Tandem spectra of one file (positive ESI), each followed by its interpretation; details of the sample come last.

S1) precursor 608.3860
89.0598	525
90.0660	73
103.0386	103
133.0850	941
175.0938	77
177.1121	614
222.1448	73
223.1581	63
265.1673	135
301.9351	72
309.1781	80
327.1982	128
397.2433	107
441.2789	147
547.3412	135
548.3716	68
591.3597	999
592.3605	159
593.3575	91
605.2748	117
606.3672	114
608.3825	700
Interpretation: Likely HO-PEG13-OH, OCCOCCOCCOCCOCCOCCOCCOCCOCCOCCOCCOCCOCCO (C26H54O14, [M+NH4]+). Likely class: Organooxygen compounds. It comes off at 2.1 min.
Chance of each structure for C26H54O14 [M+NH4]+: HO-PEG13-OH, OCCOCCOCCOCCOCCOCCOCCOCCOCCOCCOCCOCCOCCO: 0.82; none of these: 0.18
Peaks: 608.3825: C26H58NO14+ precursor; 591.3597: C26H55O14+ (NH3 lost); 327.1982: C24H25N+•; 265.1673: C15H23NO3+•; 177.1121: C8H17O4+; 133.0850: C6H13O3+; 103.0386: C4H7O3+; 89.0598: C4H9O2+

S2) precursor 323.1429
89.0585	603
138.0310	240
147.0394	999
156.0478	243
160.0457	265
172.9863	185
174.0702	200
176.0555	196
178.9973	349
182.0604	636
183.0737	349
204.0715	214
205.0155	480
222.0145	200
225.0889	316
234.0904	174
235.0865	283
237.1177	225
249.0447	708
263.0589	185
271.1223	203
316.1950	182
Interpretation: By mass alone: 89.0585 C4H9O2+. Commonly read as 89.0585 (polyethylene glycol unit), though other structures fit. No formula scored well. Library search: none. It comes off at 2.3 min.

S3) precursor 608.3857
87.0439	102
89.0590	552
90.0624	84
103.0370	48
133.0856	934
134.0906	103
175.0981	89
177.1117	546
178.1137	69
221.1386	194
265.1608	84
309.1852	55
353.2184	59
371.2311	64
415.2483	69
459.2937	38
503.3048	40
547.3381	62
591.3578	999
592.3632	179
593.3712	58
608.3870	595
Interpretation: Likely HO-PEG13-OH, OCCOCCOCCOCCOCCOCCOCCOCCOCCOCCOCCOCCOCCO (C26H54O14, [M+NH4]+). Likely class: Organooxygen compounds. It comes off at 2.2 min.
Chance of each structure for C26H54O14 [M+NH4]+: HO-PEG13-OH, OCCOCCOCCOCCOCCOCCOCCOCCOCCOCCOCCOCCOCCO: 0.86; none of these: 0.14
Peaks: 608.3870: C26H58NO14+ precursor; 591.3578: C26H55O14+ (NH3 lost); 503.3048: C22H47O12+ (C4H11NO2 lost); 309.1852: C21H25O2+; 221.1386: C10H21O5+; 177.1117: C8H17O4+; 133.0856: C6H13O3+; 89.0590: C4H9O2+; 87.0439: C4H7O2+

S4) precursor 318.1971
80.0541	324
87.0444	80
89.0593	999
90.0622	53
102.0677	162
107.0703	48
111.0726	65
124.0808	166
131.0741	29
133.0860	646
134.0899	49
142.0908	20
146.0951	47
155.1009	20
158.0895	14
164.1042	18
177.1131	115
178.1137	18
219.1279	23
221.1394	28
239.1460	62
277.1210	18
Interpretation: By mass alone: 89.0593 C4H9O2+, 87.0444 C4H7O2+. Commonly read as 89.0593 (polyethylene glycol unit), though other structures fit. No formula scored well. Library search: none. It comes off at 2.4 min.

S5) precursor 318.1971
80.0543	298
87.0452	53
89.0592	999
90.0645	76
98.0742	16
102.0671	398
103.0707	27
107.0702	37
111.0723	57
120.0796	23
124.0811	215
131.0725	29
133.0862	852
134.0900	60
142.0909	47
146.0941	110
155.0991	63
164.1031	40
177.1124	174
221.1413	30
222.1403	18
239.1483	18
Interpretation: By mass alone: 89.0592 C4H9O2+. Commonly read as 89.0592 (polyethylene glycol unit), though other structures fit. No formula scored well. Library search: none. It comes off at 2.4 min.

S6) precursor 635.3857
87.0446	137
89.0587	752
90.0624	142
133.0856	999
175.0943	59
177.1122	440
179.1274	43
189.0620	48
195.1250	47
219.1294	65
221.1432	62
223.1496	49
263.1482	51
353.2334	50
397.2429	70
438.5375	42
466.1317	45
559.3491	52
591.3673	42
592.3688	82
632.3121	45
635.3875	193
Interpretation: Tentatively HO-PEG14-OH, OCCOCCOCCOCCOCCOCCOCCOCCOCCOCCOCCOCCOCCOCCO (C28H58O15, [M+H]+). Likely class: Organooxygen compounds. It comes off at 2.3 min.
Chance of each structure for C28H58O15 [M+H]+: HO-PEG14-OH, OCCOCCOCCOCCOCCOCCOCCOCCOCCOCCOCCOCCOCCOCCO: 0.63; none of these: 0.37
Peaks: 635.3875: C28H59O15+ precursor; 397.2429: C18H37O9+; 263.1482: C12H23O6+; 179.1274: C8H19O4+; 177.1122: C8H17O4+; 133.0856: C6H13O3+; 89.0587: C4H9O2+; 87.0446: C4H7O2+

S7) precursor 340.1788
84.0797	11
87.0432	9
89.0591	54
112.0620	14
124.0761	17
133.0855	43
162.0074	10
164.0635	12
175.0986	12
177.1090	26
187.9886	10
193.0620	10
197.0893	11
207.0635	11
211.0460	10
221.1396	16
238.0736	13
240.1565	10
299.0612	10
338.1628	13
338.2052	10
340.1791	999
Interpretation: By mass alone: 124.0761 C7H10NO+, 89.0591 C4H9O2+, 87.0432 C4H7O2+, 84.0797 C5H10N+. Commonly read as 89.0591 (polyethylene glycol unit), 84.0797 (lysine or pipecolate immonium), though other structures fit. No formula scored well. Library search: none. It comes off at 2.3 min.

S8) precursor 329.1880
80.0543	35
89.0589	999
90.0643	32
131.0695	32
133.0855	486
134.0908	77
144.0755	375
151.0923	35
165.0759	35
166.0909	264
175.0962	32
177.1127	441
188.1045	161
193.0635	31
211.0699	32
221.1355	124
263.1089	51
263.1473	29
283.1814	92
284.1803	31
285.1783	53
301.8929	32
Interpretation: By mass alone: 144.0755 C5H10N3O2+, 89.0589 C4H9O2+. Commonly read as 89.0589 (polyethylene glycol unit), though other structures fit. Formula candidates: C17H30O4P+, score 0.11. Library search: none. It comes off at 2.4 min.

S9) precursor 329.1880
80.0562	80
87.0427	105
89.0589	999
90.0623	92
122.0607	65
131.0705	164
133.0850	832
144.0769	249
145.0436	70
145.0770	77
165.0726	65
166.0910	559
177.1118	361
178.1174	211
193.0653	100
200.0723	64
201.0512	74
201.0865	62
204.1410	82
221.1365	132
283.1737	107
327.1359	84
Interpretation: By mass alone: 131.0705 C6H11O3+, 89.0589 C4H9O2+. Commonly read as 89.0589 (polyethylene glycol unit), though other structures fit. Formula candidates: C17H30O4P+, score 0.10. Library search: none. It comes off at 2.3 min.

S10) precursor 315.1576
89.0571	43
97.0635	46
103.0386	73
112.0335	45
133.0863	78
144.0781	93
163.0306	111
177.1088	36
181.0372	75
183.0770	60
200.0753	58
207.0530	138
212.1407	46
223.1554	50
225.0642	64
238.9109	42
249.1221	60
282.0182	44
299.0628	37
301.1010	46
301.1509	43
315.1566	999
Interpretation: By mass alone: 133.0863 C6H13O3+, 103.0386 C4H7O3+. Commonly read as 133.0863 (polyethylene glycol unit), though other structures fit. No formula scored well. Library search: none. It comes off at 2.2 min.

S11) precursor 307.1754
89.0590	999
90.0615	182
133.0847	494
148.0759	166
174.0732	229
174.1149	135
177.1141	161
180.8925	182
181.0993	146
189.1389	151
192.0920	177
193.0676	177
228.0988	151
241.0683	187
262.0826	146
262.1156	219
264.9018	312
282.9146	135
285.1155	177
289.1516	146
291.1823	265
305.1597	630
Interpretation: Ion formula probably C14H27O7+. This scan alone may not settle the call. It comes off at 2.3 min.

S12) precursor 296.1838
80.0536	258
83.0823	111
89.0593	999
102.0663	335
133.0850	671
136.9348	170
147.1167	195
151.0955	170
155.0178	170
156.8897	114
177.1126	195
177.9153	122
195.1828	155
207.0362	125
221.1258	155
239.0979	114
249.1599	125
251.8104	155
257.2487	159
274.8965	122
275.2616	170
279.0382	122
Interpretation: By mass alone: 147.1167 C11H15+, 89.0593 C4H9O2+. Commonly read as 89.0593 (polyethylene glycol unit), though other structures fit. Formula candidates: C16H26NO4+, score 0.13. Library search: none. It comes off at 2.2 min.

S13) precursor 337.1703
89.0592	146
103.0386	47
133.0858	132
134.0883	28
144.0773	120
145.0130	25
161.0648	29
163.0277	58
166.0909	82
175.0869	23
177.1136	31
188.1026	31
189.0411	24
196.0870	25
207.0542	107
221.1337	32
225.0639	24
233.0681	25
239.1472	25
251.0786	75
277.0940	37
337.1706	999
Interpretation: By mass alone: 133.0858 C6H13O3+, 103.0386 C4H7O3+, 89.0592 C4H9O2+. Commonly read as 133.0858 (polyethylene glycol unit), 89.0592 (polyethylene glycol unit), though other structures fit. No formula scored well. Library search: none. It comes off at 2.4 min.

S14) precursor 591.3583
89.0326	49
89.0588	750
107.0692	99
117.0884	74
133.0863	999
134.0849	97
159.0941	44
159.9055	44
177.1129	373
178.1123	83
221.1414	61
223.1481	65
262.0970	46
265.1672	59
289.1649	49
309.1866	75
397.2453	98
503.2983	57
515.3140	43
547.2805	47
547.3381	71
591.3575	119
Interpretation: Likely HO-PEG13-OH, OCCOCCOCCOCCOCCOCCOCCOCCOCCOCCOCCOCCOCCO (C26H54O14, [M+H]+). This scan alone may not settle the call. It comes off at 2.1 min.
Chance of each structure for C26H54O14 [M+H]+: HO-PEG13-OH, OCCOCCOCCOCCOCCOCCOCCOCCOCCOCCOCCOCCOCCO: 0.78; none of these: 0.22
Peaks: 591.3575: C26H55O14+ precursor; 289.1649: C14H25O6+; 223.1481: C17H19+; 133.0863: C6H13O3+; 107.0692: C4H11O3+; 89.0588: C4H9O2+

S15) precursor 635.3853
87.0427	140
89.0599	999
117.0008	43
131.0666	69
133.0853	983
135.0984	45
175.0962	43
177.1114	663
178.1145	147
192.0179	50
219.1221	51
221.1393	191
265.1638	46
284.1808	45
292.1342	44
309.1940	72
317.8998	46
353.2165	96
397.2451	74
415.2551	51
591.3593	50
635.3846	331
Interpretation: Tentatively HO-PEG14-OH, OCCOCCOCCOCCOCCOCCOCCOCCOCCOCCOCCOCCOCCOCCO (C28H58O15, [M+H]+). Likely class: Organooxygen compounds. It comes off at 2.3 min.
Chance of each structure for C28H58O15 [M+H]+: HO-PEG14-OH, OCCOCCOCCOCCOCCOCCOCCOCCOCCOCCOCCOCCOCCOCCO: 0.66; none of these: 0.34
Peaks: 635.3846: C28H59O15+ precursor; 591.3593: C26H55O14+ (C2H4O lost); 353.2165: C16H33O8+; 265.1638: C12H25O6+; 219.1221: C10H19O5+; 177.1114: C8H17O4+; 175.0962: C8H15O4+; 133.0853: C6H13O3+; 89.0599: C4H9O2+

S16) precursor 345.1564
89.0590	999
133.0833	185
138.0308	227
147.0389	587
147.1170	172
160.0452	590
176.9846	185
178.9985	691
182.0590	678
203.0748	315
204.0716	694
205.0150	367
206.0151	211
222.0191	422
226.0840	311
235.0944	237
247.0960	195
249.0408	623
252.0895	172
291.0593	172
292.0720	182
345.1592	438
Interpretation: By mass alone: 147.1170 C11H15+, 89.0590 C4H9O2+. Commonly read as 89.0590 (polyethylene glycol unit), though other structures fit. No formula scored well. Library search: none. It comes off at 2.4 min.

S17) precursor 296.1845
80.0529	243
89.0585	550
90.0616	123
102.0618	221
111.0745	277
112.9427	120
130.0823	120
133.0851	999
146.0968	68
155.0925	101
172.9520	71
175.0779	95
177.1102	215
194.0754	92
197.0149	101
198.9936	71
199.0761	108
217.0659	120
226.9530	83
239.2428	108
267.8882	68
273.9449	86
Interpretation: By mass alone: 146.0968 C10H12N+, 89.0585 C4H9O2+. Commonly read as 89.0585 (polyethylene glycol unit), though other structures fit. No formula scored well. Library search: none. It comes off at 2.2 min.

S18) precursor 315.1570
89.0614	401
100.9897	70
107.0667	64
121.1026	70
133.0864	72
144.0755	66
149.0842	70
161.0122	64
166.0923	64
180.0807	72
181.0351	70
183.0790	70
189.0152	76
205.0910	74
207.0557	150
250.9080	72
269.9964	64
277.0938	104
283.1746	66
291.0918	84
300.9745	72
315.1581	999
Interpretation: By mass alone: 144.0755 C5H10N3O2+, 133.0864 C6H13O3+. Commonly read as 133.0864 (polyethylene glycol unit), though other structures fit. No formula scored well. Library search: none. It comes off at 2.2 min.

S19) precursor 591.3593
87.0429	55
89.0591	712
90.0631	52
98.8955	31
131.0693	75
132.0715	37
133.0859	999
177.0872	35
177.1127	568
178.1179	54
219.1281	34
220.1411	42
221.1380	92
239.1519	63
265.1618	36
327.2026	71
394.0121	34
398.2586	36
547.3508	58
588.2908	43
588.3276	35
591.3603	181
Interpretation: Likely HO-PEG13-OH, OCCOCCOCCOCCOCCOCCOCCOCCOCCOCCOCCOCCOCCO (C26H54O14, [M+H]+). This scan alone may not settle the call. It comes off at 2.2 min.
Chance of each structure for C26H54O14 [M+H]+: HO-PEG13-OH, OCCOCCOCCOCCOCCOCCOCCOCCOCCOCCOCCOCCOCCO: 0.78; none of these: 0.22
Peaks: 591.3603: C26H55O14+ precursor; 221.1380: C10H21O5+; 133.0859: C6H13O3+; 131.0693: C6H11O3+; 89.0591: C4H9O2+; 87.0429: C4H7O2+

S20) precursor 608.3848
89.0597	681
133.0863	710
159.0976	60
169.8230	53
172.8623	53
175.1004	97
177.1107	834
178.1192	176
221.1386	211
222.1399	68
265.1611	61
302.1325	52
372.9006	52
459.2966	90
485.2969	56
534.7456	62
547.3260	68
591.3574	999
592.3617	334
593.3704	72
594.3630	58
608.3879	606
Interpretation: Precursor loses NH3 to 591.3574. By mass alone: 133.0863 C6H13O3+, 89.0597 C4H9O2+. Commonly read as 133.0863 (polyethylene glycol unit), 89.0597 (polyethylene glycol unit), though other structures fit. No formula scored well. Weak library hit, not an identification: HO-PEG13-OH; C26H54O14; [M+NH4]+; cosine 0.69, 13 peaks. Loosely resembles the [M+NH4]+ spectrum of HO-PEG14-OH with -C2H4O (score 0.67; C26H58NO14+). It comes off at 2.2 min.

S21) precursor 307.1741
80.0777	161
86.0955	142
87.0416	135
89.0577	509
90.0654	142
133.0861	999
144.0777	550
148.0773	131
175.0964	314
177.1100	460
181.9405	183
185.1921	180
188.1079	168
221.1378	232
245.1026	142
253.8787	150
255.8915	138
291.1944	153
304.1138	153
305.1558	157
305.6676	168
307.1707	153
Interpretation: By mass alone: 133.0861 C6H13O3+, 86.0955 C5H12N+. Commonly read as 133.0861 (polyethylene glycol unit), though other structures fit. No formula scored well. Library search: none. It comes off at 2.3 min.

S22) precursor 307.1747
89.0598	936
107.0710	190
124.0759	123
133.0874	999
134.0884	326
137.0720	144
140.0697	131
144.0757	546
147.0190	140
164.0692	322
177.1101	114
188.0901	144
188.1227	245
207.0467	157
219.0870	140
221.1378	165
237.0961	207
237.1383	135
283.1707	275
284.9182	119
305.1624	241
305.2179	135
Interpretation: Ion formula probably C14H27O7+. This scan alone may not settle the call. It comes off at 2.3 min.

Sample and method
Source: Homo sapiens
Instrument: maXis
Method: maXis QTOF LC-MS
Data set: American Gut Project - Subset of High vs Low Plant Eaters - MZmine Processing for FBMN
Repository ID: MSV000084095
